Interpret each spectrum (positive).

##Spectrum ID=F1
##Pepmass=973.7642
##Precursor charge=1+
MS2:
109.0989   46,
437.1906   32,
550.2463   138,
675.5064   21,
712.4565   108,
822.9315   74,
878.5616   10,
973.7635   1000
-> Best ion formula, uncertain: C57H106NaO10+. This ion alone may not settle the call. Observed at 11.6 min.

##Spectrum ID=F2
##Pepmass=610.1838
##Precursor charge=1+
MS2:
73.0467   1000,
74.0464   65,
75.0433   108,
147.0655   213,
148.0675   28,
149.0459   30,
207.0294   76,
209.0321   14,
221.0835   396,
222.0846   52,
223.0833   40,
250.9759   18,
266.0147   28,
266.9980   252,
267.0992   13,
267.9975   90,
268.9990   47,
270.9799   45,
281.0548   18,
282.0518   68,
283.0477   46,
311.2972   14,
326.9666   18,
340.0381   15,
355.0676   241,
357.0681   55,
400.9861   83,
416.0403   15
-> Likely siloxane background ion. Observed at 11.6 min.

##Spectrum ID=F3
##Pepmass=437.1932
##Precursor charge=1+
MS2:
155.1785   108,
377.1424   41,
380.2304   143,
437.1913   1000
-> Best ion formula, uncertain: C24H30NaO6+. This scan alone may not settle the call. Observed at 11.6 min.

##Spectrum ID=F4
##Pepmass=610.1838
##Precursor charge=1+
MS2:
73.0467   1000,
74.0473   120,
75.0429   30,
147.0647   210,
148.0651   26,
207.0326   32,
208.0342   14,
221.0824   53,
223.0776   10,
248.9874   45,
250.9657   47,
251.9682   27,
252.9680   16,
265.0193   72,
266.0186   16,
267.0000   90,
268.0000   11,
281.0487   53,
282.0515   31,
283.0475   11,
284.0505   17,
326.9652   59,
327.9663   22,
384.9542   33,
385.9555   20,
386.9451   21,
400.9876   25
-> Likely siloxane background ion. Observed at 11.6 min.

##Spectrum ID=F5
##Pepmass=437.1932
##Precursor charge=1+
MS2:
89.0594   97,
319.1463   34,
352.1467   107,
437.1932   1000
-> Best ion formula, uncertain: C24H30NaO6+. Observed at 11.6 min.

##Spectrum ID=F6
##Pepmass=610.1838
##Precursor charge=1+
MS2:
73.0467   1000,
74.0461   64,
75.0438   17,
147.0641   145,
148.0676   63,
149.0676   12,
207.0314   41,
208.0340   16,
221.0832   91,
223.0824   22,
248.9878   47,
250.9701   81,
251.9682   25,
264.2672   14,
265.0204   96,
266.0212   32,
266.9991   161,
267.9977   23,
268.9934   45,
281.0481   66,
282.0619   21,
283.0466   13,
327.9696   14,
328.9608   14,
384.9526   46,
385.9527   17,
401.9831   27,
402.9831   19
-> Likely siloxane background ion. Observed at 11.6 min.

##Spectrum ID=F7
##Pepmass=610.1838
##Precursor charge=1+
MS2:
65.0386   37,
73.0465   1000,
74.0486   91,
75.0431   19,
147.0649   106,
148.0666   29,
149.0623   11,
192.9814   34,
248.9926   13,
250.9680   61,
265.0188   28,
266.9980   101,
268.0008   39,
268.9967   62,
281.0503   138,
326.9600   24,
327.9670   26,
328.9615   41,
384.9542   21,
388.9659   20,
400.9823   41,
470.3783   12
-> Likely siloxane background ion. Observed at 11.6 min.

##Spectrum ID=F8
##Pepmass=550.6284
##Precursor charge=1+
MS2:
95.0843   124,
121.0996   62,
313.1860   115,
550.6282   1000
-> Best ion formula, uncertain: C38H80N+. Observed at 11.6 min.

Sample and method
Source: Tunicata
Instrument: 6545 Q-TOF LC/MS
Preparation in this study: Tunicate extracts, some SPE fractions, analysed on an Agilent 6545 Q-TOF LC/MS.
Material: tunicate
Method: Agilent 6545 Q-TOF LC/MS
Study: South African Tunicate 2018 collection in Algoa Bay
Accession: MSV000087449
